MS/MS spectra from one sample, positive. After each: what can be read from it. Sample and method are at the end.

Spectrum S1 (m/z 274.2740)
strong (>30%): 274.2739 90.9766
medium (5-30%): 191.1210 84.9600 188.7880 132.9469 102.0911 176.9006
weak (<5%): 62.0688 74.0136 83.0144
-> Tentative composition C16H36NO2+. Retention 8.7 min.

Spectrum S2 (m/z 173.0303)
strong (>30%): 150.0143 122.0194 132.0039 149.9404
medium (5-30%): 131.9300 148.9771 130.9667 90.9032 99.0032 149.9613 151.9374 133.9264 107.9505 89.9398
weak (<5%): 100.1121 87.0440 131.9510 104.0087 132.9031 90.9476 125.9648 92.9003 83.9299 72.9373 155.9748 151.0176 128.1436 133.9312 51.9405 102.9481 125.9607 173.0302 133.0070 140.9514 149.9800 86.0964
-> Reads as inorganic or metal-containing ion. This scan alone may not settle the call. Retention 8.8 min.

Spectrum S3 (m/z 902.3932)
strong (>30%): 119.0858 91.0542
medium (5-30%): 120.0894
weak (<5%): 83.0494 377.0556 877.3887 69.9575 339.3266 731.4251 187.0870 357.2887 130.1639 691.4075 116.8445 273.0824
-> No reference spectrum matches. No formula scored well. Fragments with one fitting formula: 119.0858 C9H11+, 91.0542 C7H7+. Retention 8.1 min.

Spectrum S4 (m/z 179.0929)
strong (>30%): 137.0826 [C6H9N4+ (C2H2O lost)]
medium (5-30%): 95.0604 [C5H7N2+ (C3H4N2O lost)] 179.0931 [precursor] 81.0449 [C4H5N2+ (C4H6N2O lost)] 161.0822 [C8H9N4+ (H2O lost)] 138.1030 136.0873 [C7H10N3+ (HNCO lost)] 110.0714 [C5H8N3+ (C3H3NO lost)] 97.0761 [C5H9N2+ (C3H2N2O lost)] 96.0556 [C4H6N3+ (C4H5NO lost)] 138.0859 122.0715 [C6H8N3+ (C2H3NO lost)] 139.0982 162.1024 68.0498 [C4H6N+] 120.0559 [C6H6N3+ (C2H5NO lost)] 112.0870 [C5H10N3+ (C3HNO lost)]
weak (<5%): 138.0666 [C6H8N3O+ (C2H3N lost)] 111.0919 [C6H11N2+ (C2N2O lost)] 137.1076 73.0287 121.0761 [C7H9N2+ (CH2N2O lost)] 124.0871 69.0451 82.0653 59.0609 70.0655 163.0979 83.0605 97.0398 98.0713 109.0763 56.0500 58.0656 123.0920 149.0822
-> C8H11N4O+; most likely C8H10N4O as [M+H]+. No structure assigned. Retention 8.2 min.

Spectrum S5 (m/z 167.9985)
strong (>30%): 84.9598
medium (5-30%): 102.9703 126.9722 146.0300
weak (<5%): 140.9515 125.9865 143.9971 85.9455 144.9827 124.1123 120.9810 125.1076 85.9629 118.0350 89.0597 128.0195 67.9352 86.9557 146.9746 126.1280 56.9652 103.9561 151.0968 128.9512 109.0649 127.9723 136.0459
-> Reads as inorganic or metal-containing ion. Retention 8.8 min.

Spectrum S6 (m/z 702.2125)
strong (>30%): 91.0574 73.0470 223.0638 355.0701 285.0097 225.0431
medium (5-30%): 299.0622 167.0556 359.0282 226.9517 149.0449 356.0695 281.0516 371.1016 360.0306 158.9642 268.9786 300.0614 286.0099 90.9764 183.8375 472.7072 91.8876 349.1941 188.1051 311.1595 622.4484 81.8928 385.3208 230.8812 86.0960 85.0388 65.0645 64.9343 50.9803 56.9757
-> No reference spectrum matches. No formula scored well. Fragments with one fitting formula: 86.0960 C5H12N+, 85.0388 C3H5N2O+. Retention 8.4 min.

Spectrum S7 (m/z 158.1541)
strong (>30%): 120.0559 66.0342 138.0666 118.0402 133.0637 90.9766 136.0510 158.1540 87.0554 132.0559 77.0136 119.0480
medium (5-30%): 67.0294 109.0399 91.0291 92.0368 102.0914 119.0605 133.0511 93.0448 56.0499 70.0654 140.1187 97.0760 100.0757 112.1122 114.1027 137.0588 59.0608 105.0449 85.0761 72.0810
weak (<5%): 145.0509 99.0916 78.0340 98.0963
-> Tentative composition C9H20NO+. Some main peaks are unassigned, so the spectrum may be mixed. Retention 8.2 min.

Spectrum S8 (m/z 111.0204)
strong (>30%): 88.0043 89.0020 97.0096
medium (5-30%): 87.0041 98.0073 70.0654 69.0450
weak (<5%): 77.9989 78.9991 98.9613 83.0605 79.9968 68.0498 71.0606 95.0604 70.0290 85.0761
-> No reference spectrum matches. No formula scored well. Retention 8.7 min.

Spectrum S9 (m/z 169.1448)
strong (>30%): 111.0918 [C6H11N2+ (C2H6N2 lost)] 59.0608 [C2H7N2+] 124.0872 [C6H10N3+ (C2H7N lost)] 126.0858 125.0824 [C5H9N4+ (C3H8 lost)] 83.0605 [C4H7N2+ (C4H10N2 lost)]
medium (5-30%): 169.1449 [precursor] 98.0714 [C4H8N3+ (C4H9N lost)] 84.0809 [C5H10N+ (C3H7N3 lost)] 126.1028 [C6H12N3+ (C2H5N lost)] 85.0762 [C4H9N2+ (C4H8N2 lost)] 70.0654 [C4H8N+ (C4H9N3 lost)] 110.0714 [C5H8N3+ (C3H9N lost)] 97.0761 [C5H9N2+ (C3H8N2 lost)] 152.1185 [C8H14N3+ (NH3 lost)] 100.1121 [C6H14N+ (C2H3N3 lost)] 109.0763 [C6H9N2+ (C2H8N2 lost)] 125.1075 [C7H13N2+ (CH4N2 lost)] 113.1074 [C6H13N2+ (C2H4N2 lost)] 109.0649 72.0811 [C4H10N+ (C4H7N3 lost)] 56.0499 [C3H6N+] 114.1027 [C5H12N3+ (C3H5N lost)] 99.0918 [C5H11N2+ (C3H6N2 lost)] 125.0713 111.0443 112.0871 [C5H10N3+ (C3H7N lost)] 127.0981 [C5H11N4+ (C3H6 lost)] 86.0601 126.0795 58.0656 [C3H8N+] 142.1340 [C7H16N3+ (HCN lost)] 127.0869 111.0556 128.0821 123.0805
-> C8H17N4+; most likely C8H16N4 as [M+H]+. No structure assigned. Retention 7.9 min.

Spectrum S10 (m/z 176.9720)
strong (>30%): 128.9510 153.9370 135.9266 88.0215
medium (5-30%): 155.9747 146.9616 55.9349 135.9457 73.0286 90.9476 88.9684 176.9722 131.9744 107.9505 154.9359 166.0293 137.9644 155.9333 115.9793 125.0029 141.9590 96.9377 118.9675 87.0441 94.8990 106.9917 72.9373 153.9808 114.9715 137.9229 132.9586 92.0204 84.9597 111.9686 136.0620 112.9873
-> Reads as inorganic or metal-containing ion. Retention 8.8 min.

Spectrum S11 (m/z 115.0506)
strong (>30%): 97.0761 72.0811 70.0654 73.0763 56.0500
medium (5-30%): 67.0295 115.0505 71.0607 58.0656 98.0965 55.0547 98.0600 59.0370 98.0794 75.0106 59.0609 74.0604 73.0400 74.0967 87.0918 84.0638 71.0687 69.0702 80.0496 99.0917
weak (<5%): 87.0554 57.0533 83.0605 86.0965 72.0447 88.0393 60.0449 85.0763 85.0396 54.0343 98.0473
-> Tentative composition C4H7N2O2+. The call may need more than this one scan. Some main peaks are unassigned, so the spectrum may be mixed. Retention 8.3 min.

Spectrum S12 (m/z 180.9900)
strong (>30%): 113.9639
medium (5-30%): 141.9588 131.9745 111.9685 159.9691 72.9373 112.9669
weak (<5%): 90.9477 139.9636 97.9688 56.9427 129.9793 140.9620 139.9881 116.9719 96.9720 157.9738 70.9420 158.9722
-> Reads as inorganic or metal-containing ion. Retention 8.9 min.

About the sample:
MS platform: Q Exactive
Study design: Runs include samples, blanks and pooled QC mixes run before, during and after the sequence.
Title: Laboratory UC Berkeley Metabolomics
